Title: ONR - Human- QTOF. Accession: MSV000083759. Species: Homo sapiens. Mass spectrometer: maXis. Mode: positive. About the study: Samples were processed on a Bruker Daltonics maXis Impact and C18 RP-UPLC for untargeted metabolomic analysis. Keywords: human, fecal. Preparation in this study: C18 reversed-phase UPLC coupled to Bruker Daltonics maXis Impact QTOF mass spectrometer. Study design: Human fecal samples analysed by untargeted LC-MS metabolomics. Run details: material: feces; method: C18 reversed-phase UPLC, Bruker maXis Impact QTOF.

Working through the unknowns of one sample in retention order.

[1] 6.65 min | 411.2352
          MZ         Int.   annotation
    107.0848            7     C8H11+
    119.0863            5
    121.1008            5     C9H13+
    127.1108            6    C8H15O+
    147.1164            5    C11H15+
    201.1469           22
    211.0936           30 C9H16NaO4+
    408.2390            5
    409.2518            8
    411.2331          100 C20H36NaO7+ precursor
Identity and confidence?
Best ion formula, uncertain: C20H36NaO7+.

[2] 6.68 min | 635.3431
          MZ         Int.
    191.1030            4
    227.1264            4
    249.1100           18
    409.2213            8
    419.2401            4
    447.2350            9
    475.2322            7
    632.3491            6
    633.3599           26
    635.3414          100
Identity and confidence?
No annotation.

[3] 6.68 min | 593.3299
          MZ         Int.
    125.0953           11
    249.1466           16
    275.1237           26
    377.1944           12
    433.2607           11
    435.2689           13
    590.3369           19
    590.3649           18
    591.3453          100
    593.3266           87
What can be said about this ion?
No confident match or formula.

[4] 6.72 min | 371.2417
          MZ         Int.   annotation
     83.0851           28     C6H11+
     97.1013           90     C7H13+
    107.0852           36     C8H11+
    109.1010           20     C8H13+
    125.0956          100    C8H13O+
    126.0992           20
    127.1122           33    C8H15O+
    171.1006           36   C9H15O3+
    227.0592           16
    371.2408           37 C20H35O6+ precursor
What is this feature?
Likely formula C20H34O6 ([M+H]+, ion C20H35O6+). This scan alone may not settle the call. (p = 0.76)

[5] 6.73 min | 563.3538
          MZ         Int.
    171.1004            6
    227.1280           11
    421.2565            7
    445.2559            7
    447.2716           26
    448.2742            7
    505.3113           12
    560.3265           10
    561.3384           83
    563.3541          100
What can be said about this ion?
Unknown.

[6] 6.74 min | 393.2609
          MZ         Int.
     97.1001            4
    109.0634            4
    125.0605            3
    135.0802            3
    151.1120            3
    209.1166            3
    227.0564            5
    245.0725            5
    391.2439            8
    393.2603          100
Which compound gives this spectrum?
Best ion formula, uncertain: C23H37O5+. This scan alone may not settle the call.

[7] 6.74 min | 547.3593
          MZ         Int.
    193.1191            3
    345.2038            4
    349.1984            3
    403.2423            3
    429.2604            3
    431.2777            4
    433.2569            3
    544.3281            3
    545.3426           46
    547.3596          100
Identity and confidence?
Best ion formula, uncertain: C30H52NaO7+. This scan alone may not settle the call.

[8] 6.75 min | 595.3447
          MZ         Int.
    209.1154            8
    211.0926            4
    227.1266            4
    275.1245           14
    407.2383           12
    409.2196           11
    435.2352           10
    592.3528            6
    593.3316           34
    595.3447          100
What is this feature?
No confident match or formula.

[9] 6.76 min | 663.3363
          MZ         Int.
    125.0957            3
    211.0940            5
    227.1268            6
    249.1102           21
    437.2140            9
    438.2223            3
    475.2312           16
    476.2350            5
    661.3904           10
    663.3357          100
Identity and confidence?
By mass alone: 125.0957 C8H13O+.

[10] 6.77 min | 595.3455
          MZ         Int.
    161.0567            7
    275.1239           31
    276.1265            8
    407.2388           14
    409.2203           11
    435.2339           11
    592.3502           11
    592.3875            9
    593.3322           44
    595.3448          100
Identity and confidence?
No annotation.

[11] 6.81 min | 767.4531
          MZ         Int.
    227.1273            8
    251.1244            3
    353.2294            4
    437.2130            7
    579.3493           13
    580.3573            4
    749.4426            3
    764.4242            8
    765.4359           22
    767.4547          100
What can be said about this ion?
Mass differences fit H2O to 749.4426.

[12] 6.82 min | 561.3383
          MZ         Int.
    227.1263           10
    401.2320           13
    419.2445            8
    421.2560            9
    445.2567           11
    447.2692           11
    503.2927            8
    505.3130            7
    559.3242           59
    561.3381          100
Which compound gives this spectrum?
Best ion formula, uncertain: C32H49O8+. This spectrum alone may not be enough to confirm it.

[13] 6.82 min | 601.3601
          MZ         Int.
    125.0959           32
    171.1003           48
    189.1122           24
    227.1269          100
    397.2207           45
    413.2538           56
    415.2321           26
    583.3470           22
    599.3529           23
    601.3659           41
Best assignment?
By mass alone: 125.0959 C8H13O+.

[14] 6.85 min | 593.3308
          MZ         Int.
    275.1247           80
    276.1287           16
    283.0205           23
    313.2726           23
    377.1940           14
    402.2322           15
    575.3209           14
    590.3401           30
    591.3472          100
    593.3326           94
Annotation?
Mass differences fit H2O to 575.3209.

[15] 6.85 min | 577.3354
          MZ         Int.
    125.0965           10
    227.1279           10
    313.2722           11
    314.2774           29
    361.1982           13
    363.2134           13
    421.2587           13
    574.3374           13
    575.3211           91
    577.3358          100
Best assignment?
No confident match or formula.

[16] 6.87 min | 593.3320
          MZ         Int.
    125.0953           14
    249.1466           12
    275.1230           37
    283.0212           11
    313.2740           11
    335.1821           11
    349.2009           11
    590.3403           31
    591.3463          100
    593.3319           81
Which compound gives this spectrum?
Not annotated.

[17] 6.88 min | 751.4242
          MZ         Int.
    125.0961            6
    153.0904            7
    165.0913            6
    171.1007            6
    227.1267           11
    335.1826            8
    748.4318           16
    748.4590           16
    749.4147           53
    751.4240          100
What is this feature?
By mass alone: 125.0961 C8H13O+.

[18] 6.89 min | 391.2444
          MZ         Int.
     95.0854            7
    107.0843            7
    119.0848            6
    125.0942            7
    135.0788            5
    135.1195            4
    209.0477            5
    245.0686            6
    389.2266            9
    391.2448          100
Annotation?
Best ion formula, uncertain: C21H36NaO5+.

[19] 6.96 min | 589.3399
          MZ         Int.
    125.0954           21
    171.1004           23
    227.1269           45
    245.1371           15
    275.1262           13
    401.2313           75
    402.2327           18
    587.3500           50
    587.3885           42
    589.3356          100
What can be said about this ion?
Not annotated.

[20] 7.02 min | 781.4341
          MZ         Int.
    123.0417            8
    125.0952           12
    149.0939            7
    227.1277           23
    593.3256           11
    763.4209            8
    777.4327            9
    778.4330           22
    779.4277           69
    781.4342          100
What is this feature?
Mass differences fit H2O to 763.4209.

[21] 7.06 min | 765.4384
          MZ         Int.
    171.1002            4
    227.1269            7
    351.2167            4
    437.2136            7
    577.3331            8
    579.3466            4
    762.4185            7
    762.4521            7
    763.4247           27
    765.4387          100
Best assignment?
Not annotated.

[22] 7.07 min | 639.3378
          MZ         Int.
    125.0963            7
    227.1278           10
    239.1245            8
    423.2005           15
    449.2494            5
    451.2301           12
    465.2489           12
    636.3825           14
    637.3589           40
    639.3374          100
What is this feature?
By mass alone: 125.0963 C8H13O+.

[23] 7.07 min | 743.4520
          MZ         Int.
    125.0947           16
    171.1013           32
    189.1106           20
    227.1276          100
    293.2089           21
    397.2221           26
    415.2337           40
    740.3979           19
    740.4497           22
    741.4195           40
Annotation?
By mass alone: 171.1013 C9H15O3+.

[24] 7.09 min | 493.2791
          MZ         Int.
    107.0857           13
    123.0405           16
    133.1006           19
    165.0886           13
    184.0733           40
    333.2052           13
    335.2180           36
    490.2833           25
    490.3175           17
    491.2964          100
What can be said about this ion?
By mass alone: 133.1006 C10H13+, 107.0857 C8H11+.

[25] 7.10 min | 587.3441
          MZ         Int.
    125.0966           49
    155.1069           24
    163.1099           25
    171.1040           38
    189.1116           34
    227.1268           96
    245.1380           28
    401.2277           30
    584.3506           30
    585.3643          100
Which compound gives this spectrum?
No confident match or formula.

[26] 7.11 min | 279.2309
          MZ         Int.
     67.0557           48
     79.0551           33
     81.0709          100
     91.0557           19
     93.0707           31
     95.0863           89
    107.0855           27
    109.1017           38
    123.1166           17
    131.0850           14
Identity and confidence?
Composition C18H31O2+; not identified further. This scan alone may not settle the call.

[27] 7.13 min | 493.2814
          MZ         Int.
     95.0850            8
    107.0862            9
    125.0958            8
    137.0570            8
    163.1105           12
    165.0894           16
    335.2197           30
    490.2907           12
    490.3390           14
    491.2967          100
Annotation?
By mass alone: 125.0958 C8H13O+, 95.0850 C7H11+.

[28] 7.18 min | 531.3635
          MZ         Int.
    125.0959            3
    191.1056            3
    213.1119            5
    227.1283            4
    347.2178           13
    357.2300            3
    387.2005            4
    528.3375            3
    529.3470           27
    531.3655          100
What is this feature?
Best ion formula, uncertain: C30H52NaO6+. This scan alone may not settle the call.

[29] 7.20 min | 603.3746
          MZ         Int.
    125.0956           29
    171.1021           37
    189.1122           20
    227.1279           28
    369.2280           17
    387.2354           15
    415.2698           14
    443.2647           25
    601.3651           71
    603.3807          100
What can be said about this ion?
By mass alone: 125.0956 C8H13O+.

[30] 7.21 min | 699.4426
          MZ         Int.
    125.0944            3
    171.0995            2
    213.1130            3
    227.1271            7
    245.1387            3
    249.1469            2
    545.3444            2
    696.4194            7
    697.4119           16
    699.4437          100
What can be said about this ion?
No confident match or formula.

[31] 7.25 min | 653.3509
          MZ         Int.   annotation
    125.0953            4    C8H13O+
    211.0933            7 C9H16NaO4+
    227.1267            5  C12H19O4+
    239.1252           10 C11H20NaO4+
    437.2147           13
    465.2455           25
    466.2489            4
    650.3948            4
    651.3766            8
    653.3503          100 C32H54NaO12+ precursor
What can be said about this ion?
Best ion formula, uncertain: C32H54NaO12+. (p = 0.57)

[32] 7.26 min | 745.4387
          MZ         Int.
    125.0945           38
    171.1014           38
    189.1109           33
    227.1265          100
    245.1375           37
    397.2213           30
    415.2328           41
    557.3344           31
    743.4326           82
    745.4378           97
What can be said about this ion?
By mass alone: 171.1014 C9H15O3+.

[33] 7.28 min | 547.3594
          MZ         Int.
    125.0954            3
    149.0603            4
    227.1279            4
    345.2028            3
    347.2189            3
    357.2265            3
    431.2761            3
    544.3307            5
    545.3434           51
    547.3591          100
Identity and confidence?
Best ion formula, uncertain: C30H52NaO7+.

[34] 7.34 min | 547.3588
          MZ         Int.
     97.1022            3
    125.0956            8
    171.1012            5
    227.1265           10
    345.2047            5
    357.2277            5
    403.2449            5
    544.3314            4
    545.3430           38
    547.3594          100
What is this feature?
By mass alone: 171.1012 C9H15O3+, 125.0956 C8H13O+.
